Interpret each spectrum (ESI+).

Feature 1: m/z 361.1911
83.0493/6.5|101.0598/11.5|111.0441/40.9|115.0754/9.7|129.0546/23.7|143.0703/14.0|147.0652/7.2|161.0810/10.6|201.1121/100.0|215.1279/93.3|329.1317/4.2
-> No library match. No confident formula. Small ions: 161.0810 C7H13O4+, 143.0703 C7H11O3+, 129.0546 C6H9O3+, 115.0754 C6H11O2+, 111.0441 C6H7O2+, 101.0598 C5H9O2+, 83.0493 C5H7O+. RT 5.1 min.

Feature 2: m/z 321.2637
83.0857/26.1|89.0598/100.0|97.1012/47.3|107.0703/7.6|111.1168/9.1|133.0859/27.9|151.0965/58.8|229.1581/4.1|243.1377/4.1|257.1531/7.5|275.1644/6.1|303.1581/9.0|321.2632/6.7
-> [M+H]+ of C17H36O5; a weak lead is 2-[2-[2-(2-nonoxyethoxy)ethoxy]ethoxy]ethanol, CCCCCCCCCOCCOCCOCCOCCO or something close to it. RT 5.1 min.
Peak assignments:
  83.0857 C6H11+
  97.1012 C7H13+
  107.0703 C4H11O3+
  111.1168 C8H15+
  151.0965 C6H15O4+
  321.2632 precursor

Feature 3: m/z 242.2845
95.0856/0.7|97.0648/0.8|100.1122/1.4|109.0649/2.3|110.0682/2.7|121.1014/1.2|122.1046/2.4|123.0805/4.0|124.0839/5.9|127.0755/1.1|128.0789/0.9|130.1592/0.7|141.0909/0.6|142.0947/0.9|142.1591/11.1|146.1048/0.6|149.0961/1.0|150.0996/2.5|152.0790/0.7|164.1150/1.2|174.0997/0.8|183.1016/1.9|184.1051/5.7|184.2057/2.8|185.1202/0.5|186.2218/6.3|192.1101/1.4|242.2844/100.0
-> [M]+ of C16H36N; best candidate, uncertain: Tetrabutylammonium, CCCC[N+](CCCC)(CCCC)CCCC. RT 5.2 min.

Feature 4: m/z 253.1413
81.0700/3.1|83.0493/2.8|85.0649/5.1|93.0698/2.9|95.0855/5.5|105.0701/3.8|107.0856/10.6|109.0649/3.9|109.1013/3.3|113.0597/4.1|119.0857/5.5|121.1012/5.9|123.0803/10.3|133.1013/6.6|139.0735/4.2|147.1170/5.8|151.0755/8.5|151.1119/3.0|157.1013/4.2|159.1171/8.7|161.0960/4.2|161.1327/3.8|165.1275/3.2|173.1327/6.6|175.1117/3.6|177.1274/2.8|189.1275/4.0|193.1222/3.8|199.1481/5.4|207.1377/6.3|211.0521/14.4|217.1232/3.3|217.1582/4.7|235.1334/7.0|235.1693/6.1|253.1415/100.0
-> Ion formula C12H22NaO4+; adduct and structure open. This ion alone may not settle the call. RT 5.2 min.
Peak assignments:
  81.0700 C6H9+
  83.0493 C5H7O+
  85.0649 C5H9O+
  93.0698 C7H9+
  95.0855 C7H11+
  105.0701 C8H9+
  107.0856 C8H11+
  109.0649 C7H9O+
  109.1013 C8H13+
  113.0597 C6H9O2+
  119.0857 C9H11+
  121.1012 C9H13+
  123.0803 C8H11O+
  133.1013 C10H13+
  139.0735 C6H12NaO2+
  147.1170 C11H15+
  151.0755 C9H11O2+
  151.1119 C10H15O+
  157.1013 C12H13+ (loss of H9NaO4)
  159.1171 C12H15+ (loss of H7NaO4)
  161.0960 C11H13O+ (loss of CH9NaO3)
  161.1327 C12H17+ (loss of H5NaO4)
  165.1275 C11H17O+ (loss of CH5NaO3)
  175.1117 C12H15O+ (loss of H7NaO3)
  177.1274 C12H17O+ (loss of H5NaO3)
  193.1222 C12H17O2+ (loss of H5NaO2)
  253.1415 precursor

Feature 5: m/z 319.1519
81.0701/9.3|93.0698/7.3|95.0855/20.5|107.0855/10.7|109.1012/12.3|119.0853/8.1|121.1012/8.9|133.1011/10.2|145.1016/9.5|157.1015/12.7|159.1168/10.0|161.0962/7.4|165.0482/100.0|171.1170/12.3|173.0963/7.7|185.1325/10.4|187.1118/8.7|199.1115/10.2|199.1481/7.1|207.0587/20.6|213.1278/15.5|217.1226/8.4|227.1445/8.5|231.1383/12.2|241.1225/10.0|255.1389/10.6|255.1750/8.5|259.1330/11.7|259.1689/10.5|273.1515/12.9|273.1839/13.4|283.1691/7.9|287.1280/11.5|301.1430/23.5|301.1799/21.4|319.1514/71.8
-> Best ion formula, uncertain: C16H24NaO5+. RT 5.2 min.

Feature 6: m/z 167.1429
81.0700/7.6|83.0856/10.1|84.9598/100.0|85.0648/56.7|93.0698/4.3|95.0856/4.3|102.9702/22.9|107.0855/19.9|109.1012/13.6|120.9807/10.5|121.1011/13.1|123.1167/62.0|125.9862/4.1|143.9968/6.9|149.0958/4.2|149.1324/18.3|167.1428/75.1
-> Ion formula C11H19O+; adduct and structure open. RT 5.3 min.
Peak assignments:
  81.0700 C6H9+ (loss of C5H10O)
  83.0856 C6H11+ (loss of C5H8O)
  85.0648 C5H9O+ (loss of C6H10)
  93.0698 C7H9+ (loss of C4H10O)
  95.0856 C7H11+ (loss of C4H8O)
  107.0855 C8H11+ (loss of C3H8O)
  109.1012 C8H13+ (loss of C3H6O)
  121.1011 C9H13+ (loss of C2H6O)
  123.1167 C9H15+ (loss of C2H4O)
  149.1324 C11H17+ (loss of H2O)
  167.1428 precursor
Chance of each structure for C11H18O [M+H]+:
  2,6,6-Trimethyl-1-cyclohexene-1-acetaldehyde, CC1=C(CC=O)C(C)(C)CCC1, p=24%
  not listed, p=76%

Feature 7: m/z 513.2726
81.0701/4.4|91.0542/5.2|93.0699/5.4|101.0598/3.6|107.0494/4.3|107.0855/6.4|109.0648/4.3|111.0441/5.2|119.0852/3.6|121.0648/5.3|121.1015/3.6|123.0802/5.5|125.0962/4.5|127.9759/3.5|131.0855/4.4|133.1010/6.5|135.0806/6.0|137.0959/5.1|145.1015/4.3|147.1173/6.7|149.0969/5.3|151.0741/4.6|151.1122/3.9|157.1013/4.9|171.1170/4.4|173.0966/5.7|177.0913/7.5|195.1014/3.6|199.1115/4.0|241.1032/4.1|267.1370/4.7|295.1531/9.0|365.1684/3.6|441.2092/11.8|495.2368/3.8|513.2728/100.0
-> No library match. No confident formula. Small ions: 171.1170 C13H15+, 157.1013 C12H13+, 151.1122 C10H15O+, 147.1173 C11H15+, 145.1015 C11H13+, 137.0959 C9H13O+, 135.0806 C9H11O+, 133.1010 C10H13+, 131.0855 C10H11+, 125.0962 C8H13O+, 123.0802 C8H11O+, 121.1015 C9H13+, 121.0648 C8H9O+, 119.0852 C9H11+, 111.0441 C6H7O2+, 109.0648 C7H9O+, 107.0855 C8H11+, 107.0494 C7H7O+, 101.0598 C5H9O2+, 93.0699 C7H9+, 91.0542 C7H7+, 81.0701 C6H9+. RT 5.3 min.

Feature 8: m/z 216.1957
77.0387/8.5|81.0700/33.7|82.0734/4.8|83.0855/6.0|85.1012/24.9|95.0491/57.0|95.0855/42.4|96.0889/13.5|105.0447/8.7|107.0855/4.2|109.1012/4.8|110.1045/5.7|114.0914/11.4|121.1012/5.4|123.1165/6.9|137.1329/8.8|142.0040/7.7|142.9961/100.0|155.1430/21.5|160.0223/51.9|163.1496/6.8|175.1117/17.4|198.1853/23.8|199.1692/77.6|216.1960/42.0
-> C12H26NO2+; most likely C12H25NO2 as [M+H]+. No structure assigned. RT 5.3 min.
Peak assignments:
  77.0387 C6H5+
  81.0700 C6H9+
  83.0855 C6H11+
  85.1012 C6H13+
  95.0491 C6H7O+
  95.0855 C7H11+
  107.0855 C8H11+
  109.1012 C8H13+
  114.0914 C6H12NO+
  121.1012 C9H13+ (loss of C3H13NO2)
  123.1165 C9H15+ (loss of C3H11NO2)
  137.1329 C10H17+ (loss of C2H9NO2)
  155.1430 C10H19O+ (loss of C2H7NO)
  198.1853 C12H24NO+ (loss of H2O)
  199.1692 C12H23O2+ (loss of NH3)
  216.1960 precursor

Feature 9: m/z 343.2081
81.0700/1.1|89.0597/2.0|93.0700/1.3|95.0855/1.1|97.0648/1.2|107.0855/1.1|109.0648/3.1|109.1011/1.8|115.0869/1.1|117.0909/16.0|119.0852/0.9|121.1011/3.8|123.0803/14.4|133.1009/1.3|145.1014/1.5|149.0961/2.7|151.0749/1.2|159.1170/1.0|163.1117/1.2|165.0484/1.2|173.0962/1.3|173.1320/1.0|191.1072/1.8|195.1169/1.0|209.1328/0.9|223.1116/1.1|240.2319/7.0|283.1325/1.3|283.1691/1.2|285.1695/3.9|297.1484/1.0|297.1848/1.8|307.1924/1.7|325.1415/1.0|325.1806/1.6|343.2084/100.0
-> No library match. No confident formula. Small ions: 173.1320 C13H17+, 163.1117 C11H15O+, 159.1170 C12H15+, 149.0961 C10H13O+, 145.1014 C11H13+, 133.1009 C10H13+, 123.0803 C8H11O+, 121.1011 C9H13+, 119.0852 C9H11+, 117.0909 C6H13O2+, 115.0869 C5H11N2O+, 109.1011 C8H13+, 109.0648 C7H9O+, 107.0855 C8H11+, 97.0648 C6H9O+, 95.0855 C7H11+, 93.0700 C7H9+, 89.0597 C4H9O2+, 81.0700 C6H9+. RT 5.4 min.

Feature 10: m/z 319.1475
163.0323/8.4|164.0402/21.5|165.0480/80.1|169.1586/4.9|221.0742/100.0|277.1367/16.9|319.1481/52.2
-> Best ion formula, uncertain: C17H23N2O2S+. RT 5.4 min.
Peak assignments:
  163.0323 C8H7N2S+
  164.0402 C8H8N2S+•
  165.0480 C8H9N2S+
  221.0742 C11H13N2OS+ (loss of C6H10O)
  277.1367 C15H21N2OS+ (loss of C2H2O)
  319.1481 precursor

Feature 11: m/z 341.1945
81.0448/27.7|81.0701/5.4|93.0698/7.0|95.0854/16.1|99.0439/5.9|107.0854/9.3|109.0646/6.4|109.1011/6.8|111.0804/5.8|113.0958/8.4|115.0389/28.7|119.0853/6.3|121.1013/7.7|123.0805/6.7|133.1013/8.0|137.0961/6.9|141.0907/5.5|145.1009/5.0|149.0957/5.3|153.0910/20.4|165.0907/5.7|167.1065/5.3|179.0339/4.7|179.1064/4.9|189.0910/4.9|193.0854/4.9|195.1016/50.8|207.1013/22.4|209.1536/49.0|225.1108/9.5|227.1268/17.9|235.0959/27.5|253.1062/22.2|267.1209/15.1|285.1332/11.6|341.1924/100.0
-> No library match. Tentative formulas, best first: C18H29O6+ (score 0.09, explains 79%). Mass differences fit C4H8 to 285.1332, C5H8O4 to 209.1536. Small ions: 145.1009 C11H13+, 137.0961 C9H13O+, 133.1013 C10H13+, 123.0805 C8H11O+, 121.1013 C9H13+, 119.0853 C9H11+, 115.0389 C5H7O3+, 111.0804 C7H11O+, 109.1011 C8H13+, 109.0646 C7H9O+, 107.0854 C8H11+, 99.0439 C5H7O2+, 95.0854 C7H11+, 93.0698 C7H9+, 81.0701 C6H9+, 81.0448 C4H5N2+. RT 5.6 min.

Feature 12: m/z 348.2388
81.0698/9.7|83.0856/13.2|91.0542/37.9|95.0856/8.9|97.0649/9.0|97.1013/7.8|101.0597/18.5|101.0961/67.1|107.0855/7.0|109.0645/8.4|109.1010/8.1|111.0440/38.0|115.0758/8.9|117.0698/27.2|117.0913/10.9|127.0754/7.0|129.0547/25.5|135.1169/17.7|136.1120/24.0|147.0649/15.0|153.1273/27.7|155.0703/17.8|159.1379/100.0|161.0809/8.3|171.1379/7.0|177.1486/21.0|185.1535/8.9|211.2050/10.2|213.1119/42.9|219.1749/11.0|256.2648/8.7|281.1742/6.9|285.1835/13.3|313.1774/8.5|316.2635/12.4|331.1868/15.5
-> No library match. Tentative formulas, best first: C17H34NO6+ (score 0.33, explains 82%). Small ions: 171.1379 C10H19O2+, 161.0809 C7H13O4+, 159.1379 C9H19O2+, 153.1273 C10H17O+, 136.1120 C9H14N+, 135.1169 C10H15+, 129.0547 C6H9O3+, 127.0754 C7H11O2+, 117.0913 C6H13O2+, 117.0698 C9H9+, 115.0758 C6H11O2+, 111.0440 C6H7O2+, 109.1010 C8H13+, 107.0855 C8H11+, 101.0961 C6H13O+, 101.0597 C5H9O2+, 97.1013 C7H13+, 97.0649 C6H9O+, 95.0856 C7H11+, 91.0542 C7H7+, 83.0856 C6H11+, 81.0698 C6H9+. RT 5.6 min.

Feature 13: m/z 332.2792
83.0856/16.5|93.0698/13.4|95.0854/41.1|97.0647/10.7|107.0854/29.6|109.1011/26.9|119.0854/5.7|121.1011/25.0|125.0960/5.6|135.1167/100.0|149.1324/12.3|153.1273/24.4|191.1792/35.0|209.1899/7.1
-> C18H38NO4+; most likely C18H34O4 as [M+NH4]+. No structure assigned. RT 5.7 min.
Peak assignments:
  83.0856 C6H11+
  93.0698 C7H9+
  95.0854 C7H11+
  97.0647 C6H9O+
  107.0854 C8H11+
  109.1011 C8H13+
  119.0854 C9H11+
  121.1011 C9H13+
  125.0960 C8H13O+
  135.1167 C10H15+
  149.1324 C11H17+
  153.1273 C10H17O+
Chance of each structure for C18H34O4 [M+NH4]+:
  CC(C)CC(C)(C#CC(C)(CC(C)C)OCCO)OCCO, p=29%
  not listed, p=71%

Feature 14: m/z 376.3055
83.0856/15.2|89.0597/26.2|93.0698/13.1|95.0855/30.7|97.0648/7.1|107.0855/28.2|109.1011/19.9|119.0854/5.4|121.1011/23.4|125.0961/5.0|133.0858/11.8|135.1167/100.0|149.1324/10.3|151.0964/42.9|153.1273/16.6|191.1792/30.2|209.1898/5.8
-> C20H42NO5+; most likely C20H38O5 as [M+NH4]+. No structure assigned. RT 5.7 min.
Peak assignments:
  83.0856 C6H11+
  93.0698 C7H9+
  95.0855 C7H11+
  97.0648 C6H9O+
  107.0855 C8H11+
  109.1011 C8H13+
  119.0854 C9H11+
  121.1011 C9H13+
  125.0961 C8H13O+
  135.1167 C10H15+
  149.1324 C11H17+
  151.0964 C6H15O4+
  153.1273 C10H17O+
  191.1792 C14H23+

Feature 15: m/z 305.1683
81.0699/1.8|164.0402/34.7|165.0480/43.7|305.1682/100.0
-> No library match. Tentative formulas, best first: C17H25N2OS+ (score 0.63, explains 90%). The first would be C17H24N2OS as [M+H]+. If C17H25N2OS+: peaks explained: 165.0480 C8H9N2S+, 81.0699 C6H9+. RT 5.7 min.

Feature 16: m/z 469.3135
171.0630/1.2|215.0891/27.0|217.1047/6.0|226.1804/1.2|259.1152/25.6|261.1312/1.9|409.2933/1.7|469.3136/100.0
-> Best ion formula, uncertain: C24H46NaO7+. RT 5.7 min.
Peak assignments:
  171.0630 C6H12NaO4+
  215.0891 C8H16NaO5+
  217.1047 C8H18NaO5+
  259.1152 C10H20NaO6+
  261.1312 C10H22NaO6+
  409.2933 C22H42NaO5+ (loss of C2H4O2)
  469.3136 precursor

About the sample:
Source given for the study: environmental samples
MS platform: Q Exactive
This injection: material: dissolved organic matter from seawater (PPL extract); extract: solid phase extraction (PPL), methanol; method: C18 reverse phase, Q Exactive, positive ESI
Study: Lab ETNP 2017 and 2018
